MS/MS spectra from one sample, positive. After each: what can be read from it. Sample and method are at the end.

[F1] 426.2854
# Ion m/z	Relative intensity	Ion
67.0548	0.05	C5H7+
81.0702	0.08	C6H9+
84.0446	0.36	C4H6NO+
95.0859	0.06	C7H11+
102.0551	0.31	C4H8NO2+
107.0855	0.05	C8H11+
109.1015	0.05	C8H13+
121.1014	0.05	C9H13+
130.0500	0.65	C5H8NO3+
135.1170	0.05	C10H15+
148.0606	1.00	C5H10NO4+
261.2210	0.13	C18H29O+
Assignment: Ion C23H40NO6+, likely [M+H]+ of C23H39NO6; structure open. Class: Carboxylic acids and derivatives. (p = 0.85). RT 606 s.

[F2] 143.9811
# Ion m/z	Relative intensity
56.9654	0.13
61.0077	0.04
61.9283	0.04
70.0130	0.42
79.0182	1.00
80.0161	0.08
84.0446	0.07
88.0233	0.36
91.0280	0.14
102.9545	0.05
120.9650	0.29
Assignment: Not annotated. RT 847 s.

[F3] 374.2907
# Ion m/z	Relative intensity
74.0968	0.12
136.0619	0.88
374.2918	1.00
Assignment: Ion formula probably C20H40NO5+. Another ion of the same compound would help confirm this. RT 645 s.

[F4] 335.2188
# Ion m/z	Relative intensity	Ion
67.0546	0.06	C5H7+
81.0701	0.10	C6H9+
91.8902	0.02
95.0857	0.12	C7H11+
99.0804	0.02	C6H11O+
107.0851	0.03	C8H11+
109.1011	0.04	C8H13+
119.0854	0.03	C9H11+
123.1165	0.06	C9H15+
135.1169	0.02	C10H15+
147.1167	0.03	C11H15+
161.1330	0.02	C12H17+
165.1278	0.02	C11H17O+
173.1326	0.03	C13H17+
195.1001	0.03	C9H16NaO3+
210.9473	0.02
279.2325	0.09
335.2195	1.00	C18H32NaO4+ (precursor)
Assignment: Ion formula probably C18H32NaO4+. Another ion of the same compound would help confirm this. (p = 0.77). RT 632 s.

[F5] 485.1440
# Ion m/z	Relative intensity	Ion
66.8927	0.05
83.0491	0.07	C5H7O+
107.0493	0.36	C7H7O+
159.0807	0.12	C11H11O+
161.0600	0.80	C10H9O2+
169.1017	0.19	C13H13+
187.0750	0.09	C12H11O2+
187.1117	0.10	C13H15O+
197.0964	0.65	C14H13O+
199.2492	0.06
215.1065	0.28	C14H15O2+
225.0913	0.41	C15H13O2+
243.1018	1.00	C15H15O3+
260.9564	0.06
287.0918	0.07	C16H15O5+
333.1002	0.07
Assignment: Tentatively 11beta,13-dihydrolactucopicrin 15-oxalate, CC1=C2C(=O)C=C(COC(=O)C(=O)O)C2C2OC(=O)C(C)C2C(OC(=O)Cc2ccc(O)cc2)C1 (C25H24O10, [M+H]+). (p = 0.64). RT 521 s.
Structure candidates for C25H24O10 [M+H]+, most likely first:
- 11beta,13-dihydrolactucopicrin 15-oxalate, CC1=C2C(=O)C=C(COC(=O)C(=O)O)C2C2OC(=O)C(C)C2C(OC(=O)Cc2ccc(O)cc2)C1 (0.64)
- none of these (0.36)

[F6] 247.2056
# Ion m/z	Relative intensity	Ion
55.0548	0.07	C4H7+
67.0546	0.14	C5H7+
79.0546	0.11	C6H7+
81.0701	0.28	C6H9+
93.0702	0.18	C7H9+
95.0858	0.15	C7H11+
107.0858	0.18	C8H11+
109.1013	0.13	C8H13+
119.0856	0.09	C9H11+
121.1011	0.16	C9H13+
133.1015	0.10	C10H13+
135.1172	0.11	C10H15+
137.0962	0.09	C9H13O+
147.1171	0.07	C11H15+
151.1118	0.08	C10H15O+
159.1170	0.09	C12H15+
229.1955	0.32	C17H25+
247.2059	1.00	C17H27O+ (precursor)
Assignment: Tentatively the lipid FA 17:3 (C17H28O2, [M+H-H2O]+). (p = 0.69). RT 468 s.

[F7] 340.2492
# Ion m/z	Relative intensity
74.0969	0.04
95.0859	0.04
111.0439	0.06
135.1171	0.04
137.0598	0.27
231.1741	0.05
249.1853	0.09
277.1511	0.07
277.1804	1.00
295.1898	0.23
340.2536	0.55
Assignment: Candidate ion formulas, none certain: C19H34NO4+ 0.54. If C19H34NO4+: main product ions: 277.1804 C17H25O3+, 249.1853 C16H25O2+, 231.1741 C16H23O+, 137.0598 C8H9O2+, 135.1171 C10H15+, 111.0439 C6H7O2+, 95.0859 C7H11+, 74.0969 C4H12N+. RT 647 s.

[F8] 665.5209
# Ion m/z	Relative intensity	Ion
67.0547	0.12	C5H7+
69.0704	0.06	C5H9+
81.0702	0.16	C6H9+
85.1013	0.05	C6H13+
95.0857	0.16	C7H11+
99.0801	0.06	C6H11O+
109.1011	0.06	C8H13+
113.0965	0.08	C7H13O+
137.1324	0.06	C10H17+
147.1171	0.05	C11H15+
149.1330	0.14	C11H17+
169.1223	0.07	C10H17O2+
187.1334	0.11	C10H19O3+
261.2217	0.06	C18H29O+
279.2323	1.00	C18H31O2+
279.2625	0.08
297.2427	0.26	C18H33O3+
315.2535	0.15	C18H35O4+
Assignment: Ion C36H73O10+, likely [2M+H]+ of C18H36O5; structure open. Class: Fatty Acyls. Another ion of the same compound would help confirm this. (p = 0.87). RT 536 s.

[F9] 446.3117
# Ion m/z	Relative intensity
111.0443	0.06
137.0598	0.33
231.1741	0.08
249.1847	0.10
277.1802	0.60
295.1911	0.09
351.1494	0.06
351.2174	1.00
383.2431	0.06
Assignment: Candidate ion formulas, none certain: C23H44NO7+ 0.49. Small ions: 111.0443 C6H7O2+. RT 608 s.

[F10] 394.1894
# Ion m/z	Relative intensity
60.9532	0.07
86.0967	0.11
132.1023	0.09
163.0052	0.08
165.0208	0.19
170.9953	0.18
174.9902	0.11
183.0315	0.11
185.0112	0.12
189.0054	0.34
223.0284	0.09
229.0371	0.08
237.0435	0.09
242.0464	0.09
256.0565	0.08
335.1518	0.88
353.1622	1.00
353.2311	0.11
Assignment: Small ions: 132.1023 C6H14NO2+, 86.0967 C5H12N+. RT 663 s.

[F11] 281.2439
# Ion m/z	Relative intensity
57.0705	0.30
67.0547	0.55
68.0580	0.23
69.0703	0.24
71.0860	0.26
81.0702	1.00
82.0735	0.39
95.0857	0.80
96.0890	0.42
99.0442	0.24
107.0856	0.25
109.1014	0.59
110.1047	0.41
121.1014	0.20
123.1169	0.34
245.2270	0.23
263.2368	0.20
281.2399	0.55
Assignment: Small ions: 81.0702 C6H9+, 71.0860 C5H11+, 69.0703 C5H9+, 67.0547 C5H7+, 57.0705 C4H9+. RT 660 s.

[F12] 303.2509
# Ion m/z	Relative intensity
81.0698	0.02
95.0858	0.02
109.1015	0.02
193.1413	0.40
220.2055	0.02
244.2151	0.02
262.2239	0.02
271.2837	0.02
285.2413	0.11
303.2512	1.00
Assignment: Precursor loses H2O to 285.2413. Small ions: 81.0698 C6H9+. RT 659 s.

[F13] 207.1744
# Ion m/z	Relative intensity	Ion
67.0546	0.22	C5H7+
79.0547	0.10	C6H7+
81.0701	0.38	C6H9+
93.0699	0.20	C7H9+
95.0856	0.32	C7H11+
105.0703	0.12	C8H9+
107.0855	0.23	C8H11+
109.1014	0.24	C8H13+
115.9642	0.88
119.0856	0.17	C9H11+
121.1012	0.23	C9H13+
123.1174	0.09	C9H15+
133.1013	0.33	C10H13+
133.9752	0.11
147.1171	0.22	C11H15+
165.9922	0.11
189.1639	0.71	C14H21+
207.1746	1.00	C14H23O+ (precursor)
Assignment: Ion C14H23O+, likely [M+H]+ of C14H22O; structure open. (p = 0.82). RT 479 s.

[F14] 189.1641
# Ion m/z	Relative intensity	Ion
79.0547	0.05	C6H7+
81.0702	0.06	C6H9+
91.0542	0.09	C7H7+
93.0698	0.08	C7H9+
95.0857	0.10	C7H11+
105.0699	0.05	C8H9+
106.9045	0.25
107.0857	0.13	C8H11+
119.0856	0.10	C9H11+
121.1012	0.11	C9H13+
133.1014	0.24	C10H13+
147.1169	0.17	C11H15+
147.9313	0.19
148.0185	0.08
161.1330	0.06	C12H17+
165.9415	0.05
166.0291	0.05
189.1639	1.00	C14H21+ (precursor)
Assignment: Ion formula C14H21+; adduct and structure open. (p = 1.00). RT 480 s.

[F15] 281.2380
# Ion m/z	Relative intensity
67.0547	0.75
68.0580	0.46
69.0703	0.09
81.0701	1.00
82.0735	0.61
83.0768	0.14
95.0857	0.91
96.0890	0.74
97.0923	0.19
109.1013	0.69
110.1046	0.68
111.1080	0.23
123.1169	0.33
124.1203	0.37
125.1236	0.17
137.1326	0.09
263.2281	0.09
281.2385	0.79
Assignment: Small ions: 81.0701 C6H9+, 69.0703 C5H9+, 67.0547 C5H7+. RT 656 s.

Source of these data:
Instrument: Q Exactive
Extract: methanol-water 4:1
Method: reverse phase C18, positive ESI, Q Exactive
Material: Lettuce
Project: Burger ingredients common human diet
Keywords: Food, Burger, Human diet, Buns, Pickles, Tomato
